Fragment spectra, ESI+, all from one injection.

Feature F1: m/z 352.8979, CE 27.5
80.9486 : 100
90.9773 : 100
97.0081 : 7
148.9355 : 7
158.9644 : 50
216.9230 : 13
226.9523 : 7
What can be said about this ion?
Reads as inorganic or metal-containing ion. Confidence 0.80. RT = 510 s

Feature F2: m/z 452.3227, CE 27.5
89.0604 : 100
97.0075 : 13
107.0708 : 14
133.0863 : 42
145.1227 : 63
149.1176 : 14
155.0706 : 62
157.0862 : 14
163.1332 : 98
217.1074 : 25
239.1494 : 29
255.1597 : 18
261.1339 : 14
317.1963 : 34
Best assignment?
Likely Bis[2-(2-butoxyethoxy)ethyl] hexandioate, CCCCOCCOCCOC(=O)CCCCC(=O)OCCOCCOCCCC (C22H42O8, [M+NH4]+). Confidence 0.72. RT = 510 s.
Fragment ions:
  89.0604 C4H9O2+
  107.0708 C4H11O3+
  133.0863 C6H13O3+
  145.1227 C8H17O2+ (*CCOCCOCCCC)
  149.1176 C7H17O3+
  155.0706 C8H11O3+
  157.0862 C8H13O3+
  163.1332 C8H19O3+ (*OCCOCCOCCCC)
  217.1074 C10H17O5+
  239.1494 C10H23O6+
Structure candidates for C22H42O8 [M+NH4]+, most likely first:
  0.72 Bis[2-(2-butoxyethoxy)ethyl] hexandioate, CCCCOCCOCCOC(=O)CCCCC(=O)OCCOCCOCCCC
  0.28 other

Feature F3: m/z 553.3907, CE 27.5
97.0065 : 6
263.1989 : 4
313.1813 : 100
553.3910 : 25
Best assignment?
Likely CCCCCCCCCCCCOC(=O)CCSCCC(=O)OCCCCCCC(O)CCCCC or a close isomer (C30H58O5S, [M+Na]+). Class: Carboxylic acids and derivatives. Another ion of the same compound would help confirm this. Confidence 0.81. RT = 510 s.
Fragment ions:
  263.1989 C15H28NaO2+
  313.1813 C15H30NaO3S+
  553.3910 C30H58NaO5S+ (precursor)

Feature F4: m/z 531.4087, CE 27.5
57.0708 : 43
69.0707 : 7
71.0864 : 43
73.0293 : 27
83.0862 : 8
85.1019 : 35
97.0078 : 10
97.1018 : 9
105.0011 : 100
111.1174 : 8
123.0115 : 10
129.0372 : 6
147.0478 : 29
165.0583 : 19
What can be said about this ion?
Likely CCCCCCCCCCCCOC(=O)CCSCCC(=O)OCCCCCCC(O)CCCCC or a close isomer (C30H58O5S, [M+H]+). Class: Carboxylic acids and derivatives. Confidence 0.84. RT = 511 s.
Fragment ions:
  57.0708 C4H9+
  69.0707 C5H9+
  71.0864 C5H11+
  73.0293 C3H5O2+
  83.0862 C6H11+
  85.1019 C6H13+
  97.1018 C7H13+
  105.0011 C3H5O2S+
  111.1174 C8H15+
  123.0115 C3H7O3S+
  129.0372 C6H9OS+
  147.0478 C6H11O2S+
  165.0583 C6H13O3S+
Structure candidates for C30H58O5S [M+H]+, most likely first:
  0.30 Didodecyl 3,3'-sulphinylbispropionate, CCCCCCCCCCCCOC(=O)CC[S+]([O-])CCC(=O)OCCCCCCCCCCCC
  0.05 CCCCCCCCCCCCOC(=O)CCSCCC(=O)OCCCCCCC(O)CCCCC
  0.04 CCCCCCCCCCCCOC(=O)CCSCC(O)C(=O)OCCCCCCCCCCCC
  0.03 CC(C)CCCCCCCCCOC(=O)CC[S+]([O-])CCC(=O)OCCCCCCCCCC(C)C (in silico)
  0.03 CCCCCCCCCCCCOC(=O)CCSCCC(=O)OCCCCCCCCCCCCO (in silico)
  0.55 other

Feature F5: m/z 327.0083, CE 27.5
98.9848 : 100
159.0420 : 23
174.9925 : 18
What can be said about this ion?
Best ion formula, uncertain: C9H19Cl3O4P+. RT = 512 s

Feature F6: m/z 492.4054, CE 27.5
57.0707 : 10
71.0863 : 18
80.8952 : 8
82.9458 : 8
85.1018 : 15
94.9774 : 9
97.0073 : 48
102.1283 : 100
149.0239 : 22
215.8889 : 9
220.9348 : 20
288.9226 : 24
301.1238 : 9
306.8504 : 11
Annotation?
Composition C30H54NO4+; not identified further. A better scan would help confirm this. Confidence 0.94. RT = 513 s.
Fragment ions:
  57.0707 C4H9+
  71.0863 C5H11+
  85.1018 C6H13+
  149.0239 C8H5O3+

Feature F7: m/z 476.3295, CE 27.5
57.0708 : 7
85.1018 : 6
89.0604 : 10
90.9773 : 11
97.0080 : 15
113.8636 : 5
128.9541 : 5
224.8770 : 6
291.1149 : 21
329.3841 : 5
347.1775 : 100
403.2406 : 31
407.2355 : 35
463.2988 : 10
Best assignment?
[M+NH4]+ of C28H43O3P; best candidate, uncertain: bis(2,4-ditert-butylphenyl) hydrogen phosphite, CC(C)(C)c1ccc(OP(O)Oc2ccc(C(C)(C)C)cc2C(C)(C)C)c(C(C)(C)C)c1. Class: Benzene and substituted derivatives. Confidence 0.53. RT = 514 s.
Fragment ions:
  57.0708 C4H9+
  85.1018 C6H13+
  291.1149 C16H20O3P+ (C12H27N lost)
  347.1775 C20H28O3P+ (C8H19N lost)
  403.2406 C24H36O3P+ (C4H11N lost)
Structure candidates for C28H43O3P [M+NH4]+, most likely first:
  0.53 bis(2,4-ditert-butylphenyl) hydrogen phosphite, CC(C)(C)c1ccc(OP(O)Oc2ccc(C(C)(C)C)cc2C(C)(C)C)c(C(C)(C)C)c1
  0.47 other

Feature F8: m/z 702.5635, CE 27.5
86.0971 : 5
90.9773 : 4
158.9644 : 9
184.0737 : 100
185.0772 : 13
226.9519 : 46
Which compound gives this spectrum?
Probably SM 34:2;O2, C39H77N2O6P, as [M+H]+. The selected precursor is its M+1 isotope peak. Confidence 0.85. The spectrum may be mixed. RT = 514 s

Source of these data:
Organism or sample type: Homo sapiens
Mass spectrometer: Thermo Q Exactive Orbitrap
Extract: ACN phase
Method: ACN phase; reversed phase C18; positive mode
Material: Adipocyte spheroids
Treatment: adipogenic differentiation cocktail
Strain: TERT-hWA
Time: day 19
Data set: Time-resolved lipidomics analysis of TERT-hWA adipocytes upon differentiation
